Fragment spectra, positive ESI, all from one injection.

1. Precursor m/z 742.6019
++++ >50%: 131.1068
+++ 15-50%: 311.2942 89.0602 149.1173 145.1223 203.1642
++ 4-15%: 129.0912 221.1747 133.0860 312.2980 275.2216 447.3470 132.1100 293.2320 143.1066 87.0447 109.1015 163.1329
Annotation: Best ion formula, uncertain: C39H84NO11+. This scan alone may not settle the call. Eluted at 6.1 min.
Peak assignments: 311.2942 C20H39O2+; 293.2320 C15H33O5+; 275.2216 C15H31O4+; 221.1747 C11H25O4+; 203.1642 C11H23O3+; 163.1329 C8H19O3+; 149.1173 C7H17O3+; 145.1223 C8H17O2+; 143.1066 C8H15O2+; 131.1068 C7H15O2+; 129.0912 C7H13O2+; 109.1015 C8H13+; 87.0447 C4H7O2+

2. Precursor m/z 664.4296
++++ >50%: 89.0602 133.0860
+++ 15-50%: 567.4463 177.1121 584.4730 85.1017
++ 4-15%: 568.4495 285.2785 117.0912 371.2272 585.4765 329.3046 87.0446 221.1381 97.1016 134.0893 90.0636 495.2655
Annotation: Ion C30H66NO12S+, likely [M+NH4]+ of C30H62O12S; structure open. Class: Organic sulfuric acids and derivatives. Eluted at 6.1 min.
Candidates for C30H62O12S [M+NH4]+, with the chance of each: CCCCCCCCCCCCCCOCCOCCOCCOCCOCCOCCOCCOCCOS(=O)(=O)O 0.50; other 0.50
Peak assignments: 567.4463 C30H63O9+; 371.2272 C16H35O9+; 329.3046 C20H41O3+; 285.2785 C18H37O2+; 221.1381 C10H21O5+; 177.1121 C8H17O4+; 133.0860 C6H13O3+; 117.0912 C6H13O2+; 97.1016 C7H13+; 89.0602 C4H9O2+; 87.0446 C4H7O2+; 85.1017 C6H13+

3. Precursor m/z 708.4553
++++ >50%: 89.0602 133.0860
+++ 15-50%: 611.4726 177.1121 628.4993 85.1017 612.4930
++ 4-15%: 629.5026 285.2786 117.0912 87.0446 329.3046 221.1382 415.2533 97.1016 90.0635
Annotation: Ion C32H70NO13S+, likely [M+NH4]+ of C32H66O13S; structure open. Class: Organic sulfuric acids and derivatives. Eluted at 6.1 min.
Candidates for C32H66O13S [M+NH4]+, with the chance of each: CCCCCCCCCCCCCCOCCOCCOCCOCCOCCOCCOCCOCCOCCOS(=O)(=O)O 0.50; other 0.50
Peak assignments: 611.4726 C32H67O10+; 415.2533 C18H39O10+; 329.3046 C20H41O3+; 285.2786 C18H37O2+; 221.1382 C10H21O5+; 177.1121 C8H17O4+; 133.0860 C6H13O3+; 117.0912 C6H13O2+; 97.1016 C7H13+; 89.0602 C4H9O2+; 87.0446 C4H7O2+; 85.1017 C6H13+

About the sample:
Sample origin: Homo sapiens
Acquired on: Q Exactive
Preparation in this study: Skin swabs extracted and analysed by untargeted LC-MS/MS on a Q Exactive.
Material: skin swab
Title: MS Person Group 2
MassIVE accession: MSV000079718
